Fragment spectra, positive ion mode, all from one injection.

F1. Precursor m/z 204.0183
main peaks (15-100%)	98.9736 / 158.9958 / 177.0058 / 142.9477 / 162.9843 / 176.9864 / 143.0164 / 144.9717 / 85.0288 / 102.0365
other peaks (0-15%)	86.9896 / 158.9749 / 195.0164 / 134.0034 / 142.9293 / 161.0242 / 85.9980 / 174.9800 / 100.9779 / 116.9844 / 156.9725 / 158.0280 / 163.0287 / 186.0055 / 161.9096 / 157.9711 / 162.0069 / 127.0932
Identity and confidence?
Precursor loses HCN to 177.0058, CH3NO to 158.9958. By mass alone: 85.0288 C4H5O2+. Elutes at 55 s.

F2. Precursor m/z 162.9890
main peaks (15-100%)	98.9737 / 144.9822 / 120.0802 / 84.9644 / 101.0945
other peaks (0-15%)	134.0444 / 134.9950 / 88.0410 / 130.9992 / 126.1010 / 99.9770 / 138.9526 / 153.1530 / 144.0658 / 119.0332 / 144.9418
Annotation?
Precursor loses CH2O2 + H2O to 98.9737. Elutes at 56 s.

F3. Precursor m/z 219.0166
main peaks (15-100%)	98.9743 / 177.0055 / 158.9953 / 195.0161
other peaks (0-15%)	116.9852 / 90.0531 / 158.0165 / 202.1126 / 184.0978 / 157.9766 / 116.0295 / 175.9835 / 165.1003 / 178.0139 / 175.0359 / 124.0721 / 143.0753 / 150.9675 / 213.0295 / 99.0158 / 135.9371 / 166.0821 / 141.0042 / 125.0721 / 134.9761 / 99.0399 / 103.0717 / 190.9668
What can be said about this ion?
Reads as metal adduct ion. Confidence 0.79. Elutes at 161 s.

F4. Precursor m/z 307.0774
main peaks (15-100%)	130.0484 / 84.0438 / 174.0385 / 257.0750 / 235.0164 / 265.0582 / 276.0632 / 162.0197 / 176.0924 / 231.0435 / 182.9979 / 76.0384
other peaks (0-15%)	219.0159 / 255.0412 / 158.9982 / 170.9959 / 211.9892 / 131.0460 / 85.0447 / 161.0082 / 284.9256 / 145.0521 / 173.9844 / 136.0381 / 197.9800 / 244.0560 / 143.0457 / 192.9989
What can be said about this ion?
Precursor loses C6H8O6 to 131.0460. By mass alone: 130.0484 C5H8NO3+, 84.0438 C4H6NO+, 76.0384 C2H6NO2+. Elutes at 40 s.

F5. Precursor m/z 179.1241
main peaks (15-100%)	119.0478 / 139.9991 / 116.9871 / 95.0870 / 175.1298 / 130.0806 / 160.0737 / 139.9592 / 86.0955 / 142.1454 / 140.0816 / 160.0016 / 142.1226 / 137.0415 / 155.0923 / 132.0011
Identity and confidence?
By mass alone: 86.0955 C5H12N+. Elutes at 193 s.

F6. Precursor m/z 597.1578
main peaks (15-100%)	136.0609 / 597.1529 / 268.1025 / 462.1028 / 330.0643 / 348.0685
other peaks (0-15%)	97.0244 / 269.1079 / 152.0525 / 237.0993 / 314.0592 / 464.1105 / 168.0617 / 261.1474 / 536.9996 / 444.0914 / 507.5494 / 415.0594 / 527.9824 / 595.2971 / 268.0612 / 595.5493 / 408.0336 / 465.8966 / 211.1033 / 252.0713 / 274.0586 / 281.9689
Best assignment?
Best ion formula, uncertain: C20H26N10O10P+. This scan alone may not settle the call. Confidence 0.71. Elutes at 190 s.
Assigned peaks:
597.1529 = C20H26N10O10P+ (precursor)
136.0609 = C5H6N5+
Ranked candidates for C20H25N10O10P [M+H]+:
Nc1ncnc2c1ncn2C1OC(COP(=O)(O)OC2C(CO)OC(n3cnc4c(N)ncnc43)C2O)C(O)C1O (0.29)
Nc1ncnc2c1ncn2C1OC(COP(=O)(O)OC2C(O)C(CO)OC2n2cnc3c(N)ncnc32)C(O)C1O (0.11)
none of these (0.60)

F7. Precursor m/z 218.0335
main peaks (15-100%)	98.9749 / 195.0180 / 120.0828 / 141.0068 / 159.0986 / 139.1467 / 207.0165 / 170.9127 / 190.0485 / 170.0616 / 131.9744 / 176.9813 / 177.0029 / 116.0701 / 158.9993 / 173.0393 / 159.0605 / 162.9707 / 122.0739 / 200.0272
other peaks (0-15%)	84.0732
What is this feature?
Unassigned. Elutes at 211 s.

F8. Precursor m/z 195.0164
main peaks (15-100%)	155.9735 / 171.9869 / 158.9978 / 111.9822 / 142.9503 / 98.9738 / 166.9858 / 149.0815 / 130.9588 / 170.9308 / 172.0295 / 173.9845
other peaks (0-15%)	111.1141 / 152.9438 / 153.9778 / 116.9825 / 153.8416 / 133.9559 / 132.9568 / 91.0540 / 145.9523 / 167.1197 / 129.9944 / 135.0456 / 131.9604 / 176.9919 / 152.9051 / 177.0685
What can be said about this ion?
Reads as inorganic or metal-containing ion. Confidence 0.65. Elutes at 95 s.

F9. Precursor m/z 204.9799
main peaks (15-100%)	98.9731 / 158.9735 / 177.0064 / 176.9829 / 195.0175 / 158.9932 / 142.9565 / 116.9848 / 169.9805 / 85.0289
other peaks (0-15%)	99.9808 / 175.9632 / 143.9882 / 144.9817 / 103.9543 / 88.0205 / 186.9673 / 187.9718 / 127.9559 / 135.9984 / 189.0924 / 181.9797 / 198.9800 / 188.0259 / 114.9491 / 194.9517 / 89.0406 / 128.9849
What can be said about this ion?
Reads as inorganic or metal-containing ion. Confidence 0.65. Elutes at 94 s.

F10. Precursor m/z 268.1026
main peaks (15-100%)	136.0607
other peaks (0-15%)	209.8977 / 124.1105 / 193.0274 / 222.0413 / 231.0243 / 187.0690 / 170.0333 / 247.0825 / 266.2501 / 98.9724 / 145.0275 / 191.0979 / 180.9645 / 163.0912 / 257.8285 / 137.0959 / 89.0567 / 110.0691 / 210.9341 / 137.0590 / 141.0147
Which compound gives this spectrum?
The ion is C10H14N5O4+. This scan alone may not settle the call. Confidence 0.95. Elutes at 101 s.
Assigned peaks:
136.0607 = C5H6N5+
124.1105 = C8H14N+

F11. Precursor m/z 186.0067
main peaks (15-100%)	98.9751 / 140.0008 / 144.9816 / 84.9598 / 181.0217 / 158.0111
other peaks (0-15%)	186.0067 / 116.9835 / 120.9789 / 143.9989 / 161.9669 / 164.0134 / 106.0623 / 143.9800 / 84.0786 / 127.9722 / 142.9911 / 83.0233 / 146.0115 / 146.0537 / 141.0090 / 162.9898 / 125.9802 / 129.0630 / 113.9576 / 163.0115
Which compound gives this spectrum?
Precursor loses CO to 158.0111, CH2O2 to 140.0008. By mass alone: 83.0233 C3H3N2O+. Elutes at 179 s.

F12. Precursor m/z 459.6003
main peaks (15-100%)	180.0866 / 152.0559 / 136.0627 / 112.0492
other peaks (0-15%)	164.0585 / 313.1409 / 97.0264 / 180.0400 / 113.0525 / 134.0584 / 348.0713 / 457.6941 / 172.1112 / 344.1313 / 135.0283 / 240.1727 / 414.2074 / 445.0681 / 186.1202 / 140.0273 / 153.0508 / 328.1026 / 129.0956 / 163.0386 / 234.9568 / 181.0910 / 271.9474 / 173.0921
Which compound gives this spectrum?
By mass alone: 172.1112 C12H14N+, 112.0492 C4H6N3O+. Elutes at 189 s.

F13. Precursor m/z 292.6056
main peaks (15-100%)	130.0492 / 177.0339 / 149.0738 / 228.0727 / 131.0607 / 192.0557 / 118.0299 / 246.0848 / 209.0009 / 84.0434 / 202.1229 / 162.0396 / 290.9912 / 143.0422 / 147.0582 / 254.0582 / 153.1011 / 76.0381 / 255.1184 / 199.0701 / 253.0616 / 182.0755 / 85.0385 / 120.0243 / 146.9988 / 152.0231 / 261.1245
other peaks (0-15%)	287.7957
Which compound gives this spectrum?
By mass alone: 85.0385 C3H5N2O+, 84.0434 C4H6NO+, 76.0381 C2H6NO2+. Elutes at 212 s.

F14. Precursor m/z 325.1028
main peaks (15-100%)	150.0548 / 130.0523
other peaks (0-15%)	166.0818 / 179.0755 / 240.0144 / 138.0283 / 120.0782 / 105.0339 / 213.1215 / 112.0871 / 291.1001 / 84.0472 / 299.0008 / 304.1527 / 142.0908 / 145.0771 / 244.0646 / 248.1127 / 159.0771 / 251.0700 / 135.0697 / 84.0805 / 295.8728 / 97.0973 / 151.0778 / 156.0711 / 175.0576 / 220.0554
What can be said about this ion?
By mass alone: 138.0283 C5H4N3O2+, 84.0805 C5H10N+. Elutes at 202 s.

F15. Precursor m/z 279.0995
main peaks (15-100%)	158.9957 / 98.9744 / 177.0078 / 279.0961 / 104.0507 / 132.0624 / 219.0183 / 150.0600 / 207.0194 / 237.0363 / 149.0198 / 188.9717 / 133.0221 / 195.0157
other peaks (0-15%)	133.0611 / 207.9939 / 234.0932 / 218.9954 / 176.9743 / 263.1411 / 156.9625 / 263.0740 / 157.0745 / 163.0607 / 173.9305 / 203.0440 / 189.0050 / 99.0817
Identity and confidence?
The ion is C10H19N2O5S+. This scan alone may not settle the call. Elutes at 77 s.

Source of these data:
Source: Mus musculus
MS platform: Bruker impact HD (Q-TOF)
Preparation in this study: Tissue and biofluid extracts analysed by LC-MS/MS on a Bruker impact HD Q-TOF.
Time: embryonic day 17.5
Data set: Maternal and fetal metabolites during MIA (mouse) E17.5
Keywords: Microbiome, pregnancy, fetomaternal
MassIVE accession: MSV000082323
